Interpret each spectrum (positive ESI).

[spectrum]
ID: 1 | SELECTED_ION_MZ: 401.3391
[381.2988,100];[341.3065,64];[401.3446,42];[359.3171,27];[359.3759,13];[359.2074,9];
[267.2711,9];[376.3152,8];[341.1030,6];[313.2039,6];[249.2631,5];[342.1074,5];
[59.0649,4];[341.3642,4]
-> Ion formula probably C27H45O2+. A better scan would help confirm this. Some main peaks are unassigned, so the spectrum may be mixed. Eluted at 222 s.

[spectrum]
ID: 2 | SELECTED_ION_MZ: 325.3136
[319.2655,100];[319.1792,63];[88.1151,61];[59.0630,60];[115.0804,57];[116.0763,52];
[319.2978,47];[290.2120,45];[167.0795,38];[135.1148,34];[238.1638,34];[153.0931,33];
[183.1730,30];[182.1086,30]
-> No annotation. Eluted at 237 s.

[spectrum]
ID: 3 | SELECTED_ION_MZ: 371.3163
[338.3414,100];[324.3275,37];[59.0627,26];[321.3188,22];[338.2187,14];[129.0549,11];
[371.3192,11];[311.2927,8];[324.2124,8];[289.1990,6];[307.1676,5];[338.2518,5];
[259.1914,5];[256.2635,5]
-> Ion formula probably C22H43O4+. The call may need more than this one scan. Some main peaks are unassigned, so the spectrum may be mixed. Eluted at 234 s.

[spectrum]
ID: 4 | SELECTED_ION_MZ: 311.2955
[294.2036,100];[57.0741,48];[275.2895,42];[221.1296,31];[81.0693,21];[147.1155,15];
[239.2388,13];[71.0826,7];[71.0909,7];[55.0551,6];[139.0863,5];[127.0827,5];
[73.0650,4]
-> Ion formula C20H39O2+; adduct and structure open. A better scan would help confirm this. Eluted at 234 s.

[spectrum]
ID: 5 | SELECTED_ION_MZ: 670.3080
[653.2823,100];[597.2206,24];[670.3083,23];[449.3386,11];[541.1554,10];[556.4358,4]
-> Mass differences fit NH3 to 653.2823. Eluted at 221 s.

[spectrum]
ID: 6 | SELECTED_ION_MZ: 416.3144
[135.0802,100] <C9H11O+>;[334.3092,78] <C22H40NO+ loss of C4H2O2>;[287.1640,40] <C18H23O3+>;[343.2237,36];[191.1426,35] <C13H19O+>;[193.1218,31] <C12H17O2+>;
[399.3445,23];[247.2028,22];[399.3191,18];[119.0848,15] <C9H11+>;[416.3084,12];[349.3096,11] <C23H41O2+ loss of C3HNO>;
[334.2210,9];[381.3497,9]
-> Ion formula probably C26H42NO3+. Estimated probability 0.68. Eluted at 260 s.

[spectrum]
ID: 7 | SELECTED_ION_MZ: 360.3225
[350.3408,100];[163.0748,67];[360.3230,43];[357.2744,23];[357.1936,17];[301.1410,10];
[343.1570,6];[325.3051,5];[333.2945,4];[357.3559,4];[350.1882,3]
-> Ion formula probably C22H43NNaO+. This ion alone may not settle the call. Some main peaks are unassigned, so the spectrum may be mixed. Eluted at 255 s.

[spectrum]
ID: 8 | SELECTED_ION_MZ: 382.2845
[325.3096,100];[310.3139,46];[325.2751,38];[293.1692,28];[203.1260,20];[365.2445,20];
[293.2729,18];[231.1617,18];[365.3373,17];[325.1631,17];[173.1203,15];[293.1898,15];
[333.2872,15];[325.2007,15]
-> No annotation. Eluted at 217 s.

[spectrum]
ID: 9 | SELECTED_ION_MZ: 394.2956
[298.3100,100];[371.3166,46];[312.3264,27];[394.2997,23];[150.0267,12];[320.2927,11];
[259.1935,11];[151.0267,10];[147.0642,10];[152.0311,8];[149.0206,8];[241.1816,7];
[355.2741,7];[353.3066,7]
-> Ion formula probably C23H40NO4+. Eluted at 219 s.

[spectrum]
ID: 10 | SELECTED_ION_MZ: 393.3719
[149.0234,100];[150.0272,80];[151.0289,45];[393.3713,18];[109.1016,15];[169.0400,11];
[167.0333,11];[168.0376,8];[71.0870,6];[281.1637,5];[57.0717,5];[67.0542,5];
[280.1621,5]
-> Ion formula C26H49O2+; adduct and structure open. This ion alone may not settle the call. Some main peaks are unassigned, so the spectrum may be mixed. Eluted at 273 s.

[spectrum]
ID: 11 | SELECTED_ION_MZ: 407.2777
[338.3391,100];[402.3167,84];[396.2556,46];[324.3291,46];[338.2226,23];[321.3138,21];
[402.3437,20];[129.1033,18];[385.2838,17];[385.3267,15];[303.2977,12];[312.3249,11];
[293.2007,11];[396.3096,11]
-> By mass alone: 129.1033 C6H13N2O+. Eluted at 235 s.

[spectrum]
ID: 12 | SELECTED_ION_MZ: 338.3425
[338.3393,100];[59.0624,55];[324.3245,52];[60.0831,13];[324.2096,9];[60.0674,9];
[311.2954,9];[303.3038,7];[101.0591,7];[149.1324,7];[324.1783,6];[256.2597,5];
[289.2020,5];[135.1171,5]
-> By mass alone: 135.1171 C10H15+. Eluted at 234 s.

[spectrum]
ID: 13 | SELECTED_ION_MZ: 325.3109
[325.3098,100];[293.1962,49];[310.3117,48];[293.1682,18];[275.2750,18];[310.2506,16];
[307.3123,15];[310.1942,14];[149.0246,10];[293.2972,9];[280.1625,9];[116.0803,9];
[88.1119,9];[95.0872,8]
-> Ion formula probably C21H41O2+. The call may need more than this one scan. Eluted at 216 s.

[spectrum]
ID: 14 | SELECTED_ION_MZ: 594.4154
[119.0858,100] <C9H11+>;[416.3132,73];[577.3921,61] <C37H53O5+ loss of NH3>;[594.4158,43] <C37H56NO5+ (precursor)>;[287.1645,35] <C18H23O3+>;[416.2786,32] <C25H38NO4+>;
[135.0810,28] <C9H11O+>;[191.1424,28] <C13H19O+>;[399.3429,26];[334.3046,25];[343.2223,24];[381.3272,23];
[193.1225,17] <C12H17O2+>;[343.2397,16]
-> Ion formula probably C37H56NO5+. Estimated probability 0.51. Eluted at 260 s.

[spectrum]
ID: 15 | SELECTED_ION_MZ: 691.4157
[413.2675,100];[301.1420,33] <C16H22NaO4+>;[691.4158,26] <C40H60NaO8+ (precursor)>;[635.3251,25];[675.2677,19];[653.2825,17];
[636.3395,9];[579.2651,7];[597.2188,6];[523.2129,3]
-> Likely formula C40H60O8 ([M+Na]+, ion C40H60NaO8+). Estimated probability 0.74. Eluted at 223 s.
Structure candidates for C40H60O8 [M+Na]+, most likely first: 0.14 CCC(C)C(=O)c1c(O)c(CC=C(C)C)c(O)c(C(CCCCC(C)C)c2c(O)c(CC=C(C)C)c(O)c(C(O)C(C)CC)c2O)c1O (in silico) | 0.86 not listed

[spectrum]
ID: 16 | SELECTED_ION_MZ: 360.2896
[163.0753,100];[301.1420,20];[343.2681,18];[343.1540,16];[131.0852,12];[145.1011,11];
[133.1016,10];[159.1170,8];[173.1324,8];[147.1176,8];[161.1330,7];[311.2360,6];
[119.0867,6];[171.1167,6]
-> Formula candidates: C23H38NO2+, score 0.72. If right, neutral C23H37NO2, [M+H]+. Assuming C23H38NO2+: peaks explained: 311.2360 C22H31O+, 173.1324 C13H17+, 171.1167 C13H15+, 163.0753 C10H11O2+, 161.1330 C12H17+, 159.1170 C12H15+, 147.1176 C11H15+, 145.1011 C11H13+, 133.1016 C10H13+, 131.0852 C10H11+, 119.0867 C9H11+. Eluted at 228 s.

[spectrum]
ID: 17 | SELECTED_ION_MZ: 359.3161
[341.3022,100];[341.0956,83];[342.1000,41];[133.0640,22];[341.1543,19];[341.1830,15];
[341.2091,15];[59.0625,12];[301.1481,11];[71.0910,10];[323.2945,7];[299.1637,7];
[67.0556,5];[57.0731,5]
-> Ion formula C21H43O4+; adduct and structure open. A better scan would help confirm this. Eluted at 221 s.

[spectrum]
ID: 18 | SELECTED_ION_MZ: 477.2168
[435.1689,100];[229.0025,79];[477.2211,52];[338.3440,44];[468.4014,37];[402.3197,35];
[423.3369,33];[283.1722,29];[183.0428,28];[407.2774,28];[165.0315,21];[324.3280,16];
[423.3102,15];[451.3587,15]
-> Ion formula probably C31H29N2O3+. Some main peaks are unassigned, so the spectrum may be mixed. Eluted at 235 s.

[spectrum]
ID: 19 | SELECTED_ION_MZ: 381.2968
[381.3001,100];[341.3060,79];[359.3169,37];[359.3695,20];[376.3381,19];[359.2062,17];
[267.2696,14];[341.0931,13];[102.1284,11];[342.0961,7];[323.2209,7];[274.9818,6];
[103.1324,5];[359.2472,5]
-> Ion formula C21H42NaO4+; adduct and structure open. This ion alone may not settle the call. Eluted at 222 s.

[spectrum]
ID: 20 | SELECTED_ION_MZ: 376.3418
[341.3064,100] <C21H41O3+ loss of H2O + NH3>;[359.3163,59] <C21H43O4+ loss of NH3>;[267.2689,26] <C18H35O+>;[133.0872,10];[285.2807,8] <C18H37O2+ loss of C3H9NO2>;[327.2914,6] <C20H39O3+ loss of CH7NO>;
[295.2718,5];[57.0719,4];[183.2085,4];[263.2363,4] <C18H31O+>;[315.2862,3];[177.1117,3];
[135.1166,3];[71.0880,3]
-> Likely formula C21H42O4 ([M+NH4]+, ion C21H46NO4+). Likely class: Glycerolipids. Estimated probability 0.96. Eluted at 212 s.

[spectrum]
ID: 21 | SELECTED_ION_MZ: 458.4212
[371.3174,100] <C22H43O4+ loss of C5H13N>;[259.1927,28];[241.1788,18] <C14H25O3+>;[88.1126,17];[147.0660,15] <C6H11O4+>;[458.4175,7] <C27H56NO4+ (precursor)>;
[388.3469,5];[129.0538,4];[388.2380,4]
-> Likely formula C27H52O4 ([M+NH4]+, ion C27H56NO4+). Likely class: Fatty Acyls. Estimated probability 0.72. Eluted at 250 s.
Structure candidates for C27H52O4 [M+NH4]+, most likely first: 0.06 1-O-hexadecyl 6-O-pentan-2-yl hexanedioate, CCCCCCCCCCCCCCCCOC(=O)CCCCC(=O)OC(C)CCC | 0.04 1-O-hexadecyl 6-O-pentan-3-yl hexanedioate, CCCCCCCCCCCCCCCCOC(=O)CCCCC(=O)OC(CC)CC | 0.90 not listed

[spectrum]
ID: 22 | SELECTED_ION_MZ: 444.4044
[444.4048,100] <C26H54NO4+ (precursor)>;[311.2953,20] <C20H39O2+>;[427.3778,16] <C26H51O4+ loss of NH3>;[174.1486,9] <C9H20NO2+>;[59.0637,5];[203.1282,5] <C10H19O4+>;
[427.3224,5];[156.1385,4] <C9H18NO+>;[239.2374,3] <C16H31O+>;[409.3896,3];[382.3090,2];[409.3661,1] <C26H49O3+ loss of H2O + NH3>;
[171.1350,1];[353.3039,1]
-> Ion formula probably C26H54NO4+. Likely class: Fatty Acyls. Estimated probability 0.78. Eluted at 266 s.

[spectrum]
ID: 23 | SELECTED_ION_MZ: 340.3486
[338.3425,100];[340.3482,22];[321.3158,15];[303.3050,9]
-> Ion formula probably C22H44NO+. What was isolated is the M+2 isotope of that ion. Estimated probability 0.80. Eluted at 268 s.

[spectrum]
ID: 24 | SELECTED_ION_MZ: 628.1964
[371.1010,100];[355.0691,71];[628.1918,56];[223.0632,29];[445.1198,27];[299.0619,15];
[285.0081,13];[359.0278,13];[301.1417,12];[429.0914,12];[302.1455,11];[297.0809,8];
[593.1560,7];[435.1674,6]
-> Likely siloxane background ion. Estimated probability 0.95. Eluted at 236 s.

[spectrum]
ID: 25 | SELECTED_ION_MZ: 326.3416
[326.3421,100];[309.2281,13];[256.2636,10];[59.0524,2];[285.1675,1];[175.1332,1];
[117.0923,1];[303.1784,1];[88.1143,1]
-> Likely formula C21H43NO ([M+H]+, ion C21H44NO+). Eluted at 245 s.

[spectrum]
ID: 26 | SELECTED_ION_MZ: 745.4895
[745.4904,100] <C44H65N4O6+ (precursor)>;[219.1745,98] <C15H23O+>;[728.4641,15] <C44H62N3O6+ loss of NH3>;[619.2943,6];[163.1113,5] <C11H15O+>;[672.3987,3]
-> [M+NH4]+ of C44H61N3O6; best candidate, uncertain: CC(C)(C)c1cc(Cn2c(=O)n(Cc3cc(C(C)(C)C)c(O)c(C(C)(C)C)c3)c(=O)n(Cc3cc(C(C)(C)C)c(O)c(C(C)(C)C)c3)c2=O)ccc1O. Likely class: Benzene and substituted derivatives. Estimated probability 0.67. Eluted at 251 s.
Structure candidates for C44H61N3O6 [M+NH4]+, most likely first: 0.67 CC(C)(C)c1cc(Cn2c(=O)n(Cc3cc(C(C)(C)C)c(O)c(C(C)(C)C)c3)c(=O)n(Cc3cc(C(C)(C)C)c(O)c(C(C)(C)C)c3)c2=O)ccc1O | 0.33 not listed

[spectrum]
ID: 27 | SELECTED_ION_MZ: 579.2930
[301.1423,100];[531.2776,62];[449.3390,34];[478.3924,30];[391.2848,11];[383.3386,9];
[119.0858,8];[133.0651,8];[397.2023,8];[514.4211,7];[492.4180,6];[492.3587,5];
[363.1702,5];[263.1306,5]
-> Ion formula probably C32H44NaO8+. Some main peaks are unassigned, so the spectrum may be mixed. Eluted at 210 s.

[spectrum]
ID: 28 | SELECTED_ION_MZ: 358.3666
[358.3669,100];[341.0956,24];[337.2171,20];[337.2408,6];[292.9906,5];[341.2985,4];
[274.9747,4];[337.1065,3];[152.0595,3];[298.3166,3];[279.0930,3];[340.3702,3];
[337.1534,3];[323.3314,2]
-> Ion formula probably C22H48NO2+. A better scan would help confirm this. Eluted at 214 s.

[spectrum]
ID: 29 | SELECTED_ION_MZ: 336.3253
[336.3263,100] <C22H42NO+ (precursor)>;[310.3107,100] <C20H40NO+ loss of C2H2>;[319.2993,49] <C22H39O+ loss of NH3>;[293.1954,29];[310.2283,13];[301.2864,10];
[151.0966,8];[310.1676,6];[135.1182,3];[133.1007,3];[149.1317,3]
-> Ion formula probably C22H42NO+. Estimated probability 0.65. Eluted at 231 s.

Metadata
Species: Mus musculus
Method: QTOF positive mode
Time: 1 year old
Sex: male
Material: retinal tissue
Title: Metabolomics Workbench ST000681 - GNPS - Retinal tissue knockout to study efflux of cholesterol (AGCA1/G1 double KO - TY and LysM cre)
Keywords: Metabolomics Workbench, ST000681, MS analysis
